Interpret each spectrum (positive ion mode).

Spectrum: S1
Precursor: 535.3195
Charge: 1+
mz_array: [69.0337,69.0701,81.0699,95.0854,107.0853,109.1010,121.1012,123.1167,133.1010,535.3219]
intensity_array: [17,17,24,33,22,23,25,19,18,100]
Tentative formulas, best first: C37H43O3+ (score 0.36, explains 95%). Fragments with one fitting formula: 133.1010 C10H13+, 123.1167 C9H15+, 121.1012 C9H13+, 109.1010 C8H13+, 107.0853 C8H11+, 95.0854 C7H11+, 81.0699 C6H9+, 69.0701 C5H9+. Retention time: 4.9 min.

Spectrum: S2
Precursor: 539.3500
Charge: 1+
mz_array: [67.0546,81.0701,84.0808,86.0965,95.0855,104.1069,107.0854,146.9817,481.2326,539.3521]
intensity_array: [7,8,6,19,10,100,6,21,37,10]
Fragments with one fitting formula: 107.0854 C8H11+, 104.1069 C5H14NO+, 95.0855 C7H11+, 86.0965 C5H12N+, 84.0808 C5H10N+, 81.0701 C6H9+, 67.0546 C5H7+. Often a marker: 104.1069 (choline), 86.0965 (leucine or isoleucine immonium); isomers are possible. Retention time: 4.9 min.

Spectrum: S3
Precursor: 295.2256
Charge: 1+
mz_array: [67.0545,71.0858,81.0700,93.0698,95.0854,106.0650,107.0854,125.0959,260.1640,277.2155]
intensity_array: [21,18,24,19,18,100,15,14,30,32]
annotation: ["C5H7+","C5H11+","C6H9+","C7H9+","C7H11+",null,"C8H11+ loss of C10H20O3","C8H13O+ loss of C10H18O2",null,"C18H29O2+ loss of H2O"]
The ion is C18H31O3+. Retention time: 4.9 min.

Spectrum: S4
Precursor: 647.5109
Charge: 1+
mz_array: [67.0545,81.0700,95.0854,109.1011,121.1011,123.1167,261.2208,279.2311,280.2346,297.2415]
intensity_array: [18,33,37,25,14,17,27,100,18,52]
annotation: ["C5H7+","C6H9+","C7H11+","C8H13+","C9H13+","C9H15+","C18H29O+","C18H31O2+",null,"C18H33O3+"]
Best ion formula, uncertain: C36H71O9+. This ion alone may not settle the call. Retention time: 4.9 min.

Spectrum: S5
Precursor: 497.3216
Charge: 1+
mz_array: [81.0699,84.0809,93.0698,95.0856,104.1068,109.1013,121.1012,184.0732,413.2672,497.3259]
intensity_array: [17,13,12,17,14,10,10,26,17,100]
Fragments with one fitting formula: 121.1012 C9H13+, 109.1013 C8H13+, 104.1068 C5H14NO+, 95.0856 C7H11+, 93.0698 C7H9+, 84.0809 C5H10N+, 81.0699 C6H9+. Often a marker: 104.1068 (choline), 84.0809 (lysine or pipecolate immonium); isomers are possible. Retention time: 4.9 min.

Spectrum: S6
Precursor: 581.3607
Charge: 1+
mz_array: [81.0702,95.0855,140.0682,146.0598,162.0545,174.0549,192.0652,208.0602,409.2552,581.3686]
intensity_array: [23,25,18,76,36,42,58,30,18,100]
Fragments with one fitting formula: 95.0855 C7H11+, 81.0702 C6H9+. Retention time: 4.9 min.

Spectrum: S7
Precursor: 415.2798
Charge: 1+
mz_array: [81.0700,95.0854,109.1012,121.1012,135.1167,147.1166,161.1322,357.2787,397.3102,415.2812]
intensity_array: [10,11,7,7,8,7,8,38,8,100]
annotation: ["C6H9+","C7H11+","C8H13+","C9H13+","C10H15+","C11H15+","C12H17+",null,null,"precursor"]
Likely ChenoDeoxyCholic acid, CC(CCC(=O)O)C1CCC2C3C(O)CC4CC(O)CCC4(C)C3CCC12C or a close isomer (C24H40O4, [M+Na]+). Likely class: Steroids and steroid derivatives. Retention time: 5.0 min.
Ranked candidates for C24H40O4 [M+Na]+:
- Deoxycholic acid, CC(CCC(=O)O)C1CCC2C3CCC4CC(O)CCC4(C)C3CC(O)C12C (30%)
- CC(CCC(=O)O)C1CCC2C3CCC4CC(O)CCC4(C)C3C(O)CC12C (7%)
- ChenoDeoxyCholic acid, CC(CCC(=O)O)C1CCC2C3C(O)CC4CC(O)CCC4(C)C3CCC12C (7%)
- none of these (56%)

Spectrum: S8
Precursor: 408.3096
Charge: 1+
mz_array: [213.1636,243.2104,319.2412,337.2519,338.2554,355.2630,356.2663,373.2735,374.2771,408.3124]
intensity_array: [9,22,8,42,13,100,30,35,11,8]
annotation: ["C16H21+ loss of C8H21NO4","C18H27+ loss of C6H15NO4","C24H31+ loss of H11NO4","C24H33O+ loss of H9NO3",null,"C24H35O2+ loss of 2 H2O + NH3",null,"C24H37O3+ loss of H2O + NH3",null,"precursor"]
[M+NH4]+ of C24H38O4; a weak lead is 7alpha-hydroxy-3-oxo-5beta-cholan-24-oate, CC(CCC(=O)O)C1CCC2C3C(O)CC4CC(=O)CCC4(C)C3CCC12C or something close to it. Likely class: Steroids and steroid derivatives. Retention time: 5.0 min.
Ranked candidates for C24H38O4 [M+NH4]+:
- 7alpha-hydroxy-3-oxo-5beta-cholan-24-oate, CC(CCC(=O)O)C1CCC2C3C(O)CC4CC(=O)CCC4(C)C3CCC12C (40%)
- 12alpha-hydroxy-3-oxo-5beta-cholan-24-oate, CC(CCC(=O)O)C1CCC2C3CCC4CC(=O)CCC4(C)C3CC(O)C12C (24%)
- 3beta-Hydroxy-11-oxo-5beta-cholan-24-oic Acid, CC(CCC(=O)O)C1CCC2C3CCC4CC(O)CCC4(C)C3C(=O)CC12C (6%)
- CC(CCC(=O)O)C1CCC2C3CC(=O)C4CC(O)CCC4(C)C3CCC12C (5%)
- none of these (25%)

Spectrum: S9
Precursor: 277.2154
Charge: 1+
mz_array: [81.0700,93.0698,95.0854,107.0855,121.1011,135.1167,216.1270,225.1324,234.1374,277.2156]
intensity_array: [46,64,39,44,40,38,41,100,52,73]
annotation: ["C6H9+ loss of C12H20O2","C7H9+ loss of C11H20O2","C7H11+ loss of C11H18O2","C8H11+ loss of C10H18O2","C9H13+ loss of C9H16O2","C10H15+ loss of C8H14O2",null,null,null,"precursor"]
The ion is C18H29O2+. Retention time: 5.0 min.

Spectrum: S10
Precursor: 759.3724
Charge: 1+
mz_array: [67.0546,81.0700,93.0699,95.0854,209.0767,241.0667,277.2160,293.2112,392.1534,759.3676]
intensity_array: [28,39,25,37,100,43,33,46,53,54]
Fragments with one fitting formula: 95.0854 C7H11+, 93.0699 C7H9+, 81.0700 C6H9+, 67.0546 C5H7+. Retention time: 5.0 min.

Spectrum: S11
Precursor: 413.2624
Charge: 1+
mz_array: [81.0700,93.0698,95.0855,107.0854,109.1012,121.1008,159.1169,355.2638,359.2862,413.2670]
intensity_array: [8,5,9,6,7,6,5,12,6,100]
annotation: ["C6H9+","C7H9+","C7H11+","C8H11+","C8H13+","C9H13+","C12H15+","C24H35O2+ loss of H3NaO2",null,"precursor"]
C24H38NaO4+; most likely C24H38O4 as [M+Na]+. No structure assigned. A better scan would help confirm this. Retention time: 5.0 min.
Ranked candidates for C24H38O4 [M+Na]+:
- CC(CCC(=O)O)C1CCC2C3CC(=O)C4CC(O)CCC4(C)C3CCC12C (6%)
- 3alpha,7beta-Dihydroxy-5beta-chol-22-en-24-oic Acid, CC(C=CC(=O)O)C1CCC2C3C(O)CC4CC(O)CCC4(C)C3CCC12C (4%)
- none of these (90%)

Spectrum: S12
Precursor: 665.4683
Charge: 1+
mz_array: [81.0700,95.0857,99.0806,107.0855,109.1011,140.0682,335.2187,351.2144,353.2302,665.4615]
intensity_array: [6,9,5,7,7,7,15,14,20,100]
Fragments with one fitting formula: 109.1011 C8H13+, 107.0855 C8H11+, 95.0857 C7H11+, 81.0700 C6H9+. Retention time: 5.0 min.

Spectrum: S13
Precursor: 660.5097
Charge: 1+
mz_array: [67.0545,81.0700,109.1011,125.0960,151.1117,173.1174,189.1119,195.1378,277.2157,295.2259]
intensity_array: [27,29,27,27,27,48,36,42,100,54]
Tentative formulas, best first: C40H71NO4P+ (score 0.15, explains 100%). Fragments with one fitting formula: 109.1011 C8H13+, 81.0700 C6H9+, 67.0545 C5H7+. Retention time: 5.0 min.

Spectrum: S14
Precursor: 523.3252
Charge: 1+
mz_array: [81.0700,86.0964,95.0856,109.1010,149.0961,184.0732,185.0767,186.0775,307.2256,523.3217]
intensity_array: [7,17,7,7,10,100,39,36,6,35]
Fragments with one fitting formula: 109.1010 C8H13+, 95.0856 C7H11+, 86.0964 C5H12N+, 81.0700 C6H9+. Retention time: 5.0 min.

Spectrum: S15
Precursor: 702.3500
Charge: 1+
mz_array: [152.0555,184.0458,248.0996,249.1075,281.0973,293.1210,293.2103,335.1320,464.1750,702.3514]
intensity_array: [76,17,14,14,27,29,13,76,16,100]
annotation: [null,null,null,"C9H17N2O6+",null,null,null,null,null,"precursor"]
C33H53N5NaO8S+; most likely C33H53N5O8S as [M+Na]+. No structure assigned. Retention time: 5.0 min.

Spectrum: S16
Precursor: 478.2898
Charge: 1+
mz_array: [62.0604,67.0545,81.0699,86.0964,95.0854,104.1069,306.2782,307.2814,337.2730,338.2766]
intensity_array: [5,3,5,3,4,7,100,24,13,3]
annotation: ["C2H8NO+",null,"C6H9+",null,"C7H11+","C5H14NO+","C20H36NO+ loss of C3H9O6P",null,"C21H37O3+ loss of C2H8NO4P",null]
[M+H]+ of C23H44NO7P; a weak lead is GP-NAE 18:2, CCCCCC=CCC=CCCCCCCCC(=O)NCCOP(=O)(O)OCC(O)CO or something close to it. Retention time: 5.0 min.
Ranked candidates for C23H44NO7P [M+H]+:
- GP-NAE 18:2, CCCCCC=CCC=CCCCCCCCC(=O)NCCOP(=O)(O)OCC(O)CO (57%)
- none of these (43%)

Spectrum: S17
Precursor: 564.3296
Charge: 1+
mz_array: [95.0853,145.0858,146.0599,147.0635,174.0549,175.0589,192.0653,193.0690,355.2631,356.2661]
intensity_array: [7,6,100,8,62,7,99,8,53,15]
annotation: ["C7H11+","C7H13O3+","C9H8NO+",null,"C10H8NO2+",null,"C10H10NO3+",null,"C24H35O2+",null]
Best ion formula, uncertain: C34H46NO6+. Retention time: 5.0 min.

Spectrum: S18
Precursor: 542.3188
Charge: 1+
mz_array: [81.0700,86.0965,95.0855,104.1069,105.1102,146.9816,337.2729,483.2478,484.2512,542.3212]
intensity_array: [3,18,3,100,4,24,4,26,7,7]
annotation: [null,"C5H12N+",null,"C5H14NO+",null,"C2H5NaO4P+",null,"C23H41NaO7P+ loss of C3H9N",null,"precursor"]
C26H50NNaO7P+; most likely C26H50NO7P as [M+Na]+. No structure assigned. Likely class: Glycerophospholipids. Retention time: 5.0 min.

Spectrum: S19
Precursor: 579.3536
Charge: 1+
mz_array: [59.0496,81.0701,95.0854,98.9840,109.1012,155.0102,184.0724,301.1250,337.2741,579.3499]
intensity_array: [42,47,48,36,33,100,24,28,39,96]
Fragments with one fitting formula: 109.1012 C8H13+, 95.0854 C7H11+, 81.0701 C6H9+, 59.0496 C3H7O+. Retention time: 5.0 min.

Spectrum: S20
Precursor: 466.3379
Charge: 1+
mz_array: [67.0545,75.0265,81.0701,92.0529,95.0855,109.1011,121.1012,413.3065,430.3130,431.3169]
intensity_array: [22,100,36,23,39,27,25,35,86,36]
annotation: ["C5H7+","C3H7S+","C6H9+","C3H10NS+","C7H11+","C8H13+","C9H13+","C24H45O3S+ loss of C3H3N","C27H44NOS+ loss of 2 H2O",null]
C27H48NO3S+; most likely C27H47NO3S as [M+H]+. No structure assigned. Likely class: Steroids and steroid derivatives. Retention time: 5.1 min.
Ranked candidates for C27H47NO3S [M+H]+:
- CSCCNC(=O)CCC(C)C1CCC2C3CCC4CC(O)CCC4(C)C3CC(O)C12C (16%)
- CSCCNC(=O)CCC(C)C1CCC2C3C(O)CC4CC(O)CCC4(C)C3CCC12C (11%)
- CSCCNC(=O)CCC(C)C1CCC2C3CC(O)C4CC(O)CCC4(C)C3CCC12C (in silico) (3%)
- none of these (70%)

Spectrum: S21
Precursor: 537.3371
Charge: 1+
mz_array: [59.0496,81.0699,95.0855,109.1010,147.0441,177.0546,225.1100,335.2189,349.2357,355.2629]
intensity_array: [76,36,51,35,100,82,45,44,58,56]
Tentative formulas, best first: C28H50NaO8+ (score 0.10, explains 100%). Fragments with one fitting formula: 109.1010 C8H13+, 95.0855 C7H11+, 81.0699 C6H9+, 59.0496 C3H7O+. Retention time: 5.1 min.

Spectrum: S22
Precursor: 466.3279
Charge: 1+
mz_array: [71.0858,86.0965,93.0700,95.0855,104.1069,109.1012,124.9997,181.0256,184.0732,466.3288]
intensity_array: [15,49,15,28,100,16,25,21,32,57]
annotation: ["C5H11+","C5H12N+","C7H9+","C7H11+","C5H14NO+","C8H13+","C2H6O4P+","C5H10O5P+","C5H15NO4P+","precursor"]
Tentatively the lipid LPC O-15:1 (C23H48NO6P, [M+H]+). Retention time: 5.1 min.

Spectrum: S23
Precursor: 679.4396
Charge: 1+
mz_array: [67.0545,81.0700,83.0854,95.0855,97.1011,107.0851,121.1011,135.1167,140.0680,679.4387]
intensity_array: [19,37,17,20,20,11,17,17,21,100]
Fragments with one fitting formula: 135.1167 C10H15+, 121.1011 C9H13+, 107.0851 C8H11+, 97.1011 C7H13+, 95.0855 C7H11+, 83.0854 C6H11+, 81.0700 C6H9+, 67.0545 C5H7+. Retention time: 5.1 min.

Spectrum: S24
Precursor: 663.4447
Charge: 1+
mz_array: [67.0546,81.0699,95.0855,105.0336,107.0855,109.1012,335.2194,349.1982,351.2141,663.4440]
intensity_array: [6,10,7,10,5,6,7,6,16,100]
annotation: ["C5H7+","C6H9+","C7H11+","C7H5O+","C8H11+","C8H13+","C20H31O4+",null,"C20H31O5+","precursor"]
Best ion formula, uncertain: C38H63O9+. Retention time: 5.1 min.

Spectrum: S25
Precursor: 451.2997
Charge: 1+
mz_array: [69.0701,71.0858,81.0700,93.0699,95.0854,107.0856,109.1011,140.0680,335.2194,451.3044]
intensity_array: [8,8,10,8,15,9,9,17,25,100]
Fragments with one fitting formula: 109.1011 C8H13+, 107.0856 C8H11+, 95.0854 C7H11+, 93.0699 C7H9+, 81.0700 C6H9+, 71.0858 C5H11+, 69.0701 C5H9+. Retention time: 5.1 min.

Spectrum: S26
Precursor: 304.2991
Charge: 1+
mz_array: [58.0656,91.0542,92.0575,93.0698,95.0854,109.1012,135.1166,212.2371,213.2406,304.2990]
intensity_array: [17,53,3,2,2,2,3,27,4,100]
annotation: ["C3H8N+","C7H7+",null,"C7H9+",null,"C8H13+ loss of C13H25N","C10H15+ loss of C11H23N","C14H30N+ loss of C7H8",null,"precursor"]
Likely Benzododecinium, CCCCCCCCCCCC[N+](C)(C)Cc1ccccc1 or a close isomer (C21H38N, [M]+). Likely class: Benzene and substituted derivatives. Retention time: 5.1 min.
Ranked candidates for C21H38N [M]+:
- Benzododecinium, CCCCCCCCCCCC[N+](C)(C)Cc1ccccc1 (81%)
- none of these (19%)

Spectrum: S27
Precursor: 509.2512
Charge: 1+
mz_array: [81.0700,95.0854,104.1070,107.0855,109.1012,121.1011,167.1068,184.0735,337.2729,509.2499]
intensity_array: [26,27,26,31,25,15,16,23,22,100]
Fragments with one fitting formula: 121.1011 C9H13+, 109.1012 C8H13+, 107.0855 C8H11+, 104.1070 C5H14NO+, 95.0854 C7H11+, 81.0700 C6H9+. Often a marker: 104.1070 (choline); isomers are possible. Retention time: 5.1 min.

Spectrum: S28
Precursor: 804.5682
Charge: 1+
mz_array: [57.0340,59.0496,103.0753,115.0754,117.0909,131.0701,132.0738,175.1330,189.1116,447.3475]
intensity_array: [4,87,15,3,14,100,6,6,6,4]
annotation: [null,"C3H7O+","C5H11O2+",null,"C6H13O2+","C6H11O3+",null,"C9H19O3+","C9H17O4+",null]
Best ion formula, uncertain: C39H82NO15+. Retention time: 5.1 min.
Ranked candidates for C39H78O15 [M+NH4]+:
- CC(O)COC(C)COC(C)COC(C)COC(C)COC(C)COC(C)COC(C)COC(C)COC(C)COC(C)COC(C)COC(C)C(=O)O (in silico) (11%)
- CC(O)COC(C)COC(C)COC(C)COC(C)COC(C)COC(C)COC(C)COC(C)COC(C)COC(C)COC(C)COCCC(=O)O (6%)
- none of these (83%)

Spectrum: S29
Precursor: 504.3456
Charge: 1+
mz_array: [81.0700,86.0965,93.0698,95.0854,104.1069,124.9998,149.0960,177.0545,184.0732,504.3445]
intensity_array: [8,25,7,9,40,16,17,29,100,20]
annotation: ["C6H9+","C5H12N+","C7H9+","C7H11+","C5H14NO+","C2H6O4P+","C10H13O+","C10H9O3+","C5H15NO4P+","precursor"]
C26H51NO6P+; most likely C26H50NO6P as [M+H]+. No structure assigned. Likely class: Glycerophospholipids. Retention time: 5.1 min.

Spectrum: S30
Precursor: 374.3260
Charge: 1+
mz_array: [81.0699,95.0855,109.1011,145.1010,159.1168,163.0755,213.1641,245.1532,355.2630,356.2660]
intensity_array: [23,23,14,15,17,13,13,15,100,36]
annotation: ["C6H9+","C7H11+","C8H13+","C11H13+","C12H15+",null,null,null,null,null]
Best ion formula, uncertain: C21H44NO4+. A better scan would help confirm this. Retention time: 5.2 min.

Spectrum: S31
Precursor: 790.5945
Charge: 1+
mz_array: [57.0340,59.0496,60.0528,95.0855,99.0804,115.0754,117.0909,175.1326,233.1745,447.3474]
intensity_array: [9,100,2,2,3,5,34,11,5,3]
annotation: ["C3H5O+","C3H7O+",null,null,null,"C6H11O2+","C6H13O2+","C9H19O3+","C12H25O4+",null]
[M+NH4]+ of C39H80O14, probably CC(O)COC(C)COC(C)COC(C)COC(C)COC(C)COC(C)COC(C)COC(C)COC(C)COC(C)COC(C)COC(C)CO. Likely class: Organooxygen compounds. Retention time: 5.2 min.
Ranked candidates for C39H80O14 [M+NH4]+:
- CC(O)COC(C)COC(C)COC(C)COC(C)COC(C)COC(C)COC(C)COC(C)COC(C)COC(C)COC(C)COC(C)CO (77%)
- none of these (23%)

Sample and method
Sample origin: Mus musculus
Mass spectrometer: Q Exactive
Preparation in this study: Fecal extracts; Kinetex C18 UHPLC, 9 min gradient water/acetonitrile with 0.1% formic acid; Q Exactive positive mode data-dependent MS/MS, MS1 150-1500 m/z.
Method: C18 UHPLC, Q Exactive, positive mode
Material: feces
Strain: C57BL/6N
Project: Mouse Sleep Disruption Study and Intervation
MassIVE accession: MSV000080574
